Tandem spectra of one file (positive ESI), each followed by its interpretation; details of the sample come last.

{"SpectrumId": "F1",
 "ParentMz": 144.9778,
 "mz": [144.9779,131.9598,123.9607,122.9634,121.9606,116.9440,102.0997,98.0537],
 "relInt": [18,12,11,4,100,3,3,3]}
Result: Likely inorganic or metal-containing ion. RT 8.9 min.

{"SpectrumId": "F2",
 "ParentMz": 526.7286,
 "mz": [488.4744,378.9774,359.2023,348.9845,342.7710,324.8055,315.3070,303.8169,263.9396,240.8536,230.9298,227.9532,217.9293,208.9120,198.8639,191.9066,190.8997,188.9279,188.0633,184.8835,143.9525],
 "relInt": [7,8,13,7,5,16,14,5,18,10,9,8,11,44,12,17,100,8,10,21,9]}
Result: Likely inorganic or metal-containing ion. This scan alone may not settle the call. RT 9.0 min.

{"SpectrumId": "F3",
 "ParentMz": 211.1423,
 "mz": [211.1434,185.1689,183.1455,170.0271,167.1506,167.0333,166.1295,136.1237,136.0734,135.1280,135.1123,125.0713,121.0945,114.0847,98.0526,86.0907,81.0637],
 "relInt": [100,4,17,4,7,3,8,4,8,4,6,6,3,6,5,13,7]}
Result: Composition C11H19N2O2+; not identified further. This scan alone may not settle the call. RT 9.1 min.

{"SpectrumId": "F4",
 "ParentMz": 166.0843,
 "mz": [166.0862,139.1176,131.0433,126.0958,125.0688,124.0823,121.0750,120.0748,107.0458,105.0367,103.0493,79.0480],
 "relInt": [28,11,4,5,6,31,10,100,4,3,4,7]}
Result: Best ion formula, uncertain: C7H13NNaO2+. This scan alone may not settle the call. Some main peaks are unassigned, so the spectrum may be mixed. RT 9.2 min.

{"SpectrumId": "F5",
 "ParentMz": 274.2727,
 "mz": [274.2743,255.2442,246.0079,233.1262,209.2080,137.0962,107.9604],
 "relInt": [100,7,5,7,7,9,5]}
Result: Best ion formula, uncertain: C16H36NO2+. This scan alone may not settle the call. RT 9.2 min.

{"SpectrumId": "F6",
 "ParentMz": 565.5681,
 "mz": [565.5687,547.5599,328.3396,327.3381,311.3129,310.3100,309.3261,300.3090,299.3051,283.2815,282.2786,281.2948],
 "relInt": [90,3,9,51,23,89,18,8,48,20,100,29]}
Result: Likely N-[2-(hexadecanoylamino)ethyl]octadecanamide, CCCCCCCCCCCCCCCCCC(=O)NCCNC(=O)CCCCCCCCCCCCCCC or a close isomer (C36H72N2O2, [M+H]+). Class: Fatty Acyls. RT 9.5 min.
Chance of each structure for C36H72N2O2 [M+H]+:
- N-[2-(hexadecanoylamino)ethyl]octadecanamide, CCCCCCCCCCCCCCCCCC(=O)NCCNC(=O)CCCCCCCCCCCCCCC: 0.73
- other: 0.27
Peak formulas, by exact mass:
- 281.2948 = C18H37N2+
- 282.2786 = C18H36NO+
- 299.3051 = C18H39N2O+
- 309.3261 = C20H41N2+
- 310.3100 = C20H40NO+
- 327.3381 = C20H43N2O+
- 565.5687 = C36H73N2O2+ (precursor)

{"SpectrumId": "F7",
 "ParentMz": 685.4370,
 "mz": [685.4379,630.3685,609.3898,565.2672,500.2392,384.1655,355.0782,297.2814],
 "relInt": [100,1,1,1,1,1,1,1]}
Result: Composition C42H63NaO4P+; not identified further. This ion alone may not settle the call. RT 9.6 min.

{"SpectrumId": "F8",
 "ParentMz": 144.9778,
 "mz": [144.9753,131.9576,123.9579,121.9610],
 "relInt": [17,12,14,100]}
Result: Likely inorganic or metal-containing ion. RT 9.6 min.

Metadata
Organism listed for the study: Homo sapiens
MS platform: maXis
Study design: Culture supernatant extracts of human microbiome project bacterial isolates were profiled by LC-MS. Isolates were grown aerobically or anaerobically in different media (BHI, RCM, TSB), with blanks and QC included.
Strain: Streptococcus gallolyticus TX20005
Extract: SPE, 100% methanol elution
Method: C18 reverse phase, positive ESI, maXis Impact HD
Setting: aerobic
Medium: tryptic soy broth
Material: culture supernatant
Project: HMP cultures full set
Keywords: bacteria, cultures, gut
Accession: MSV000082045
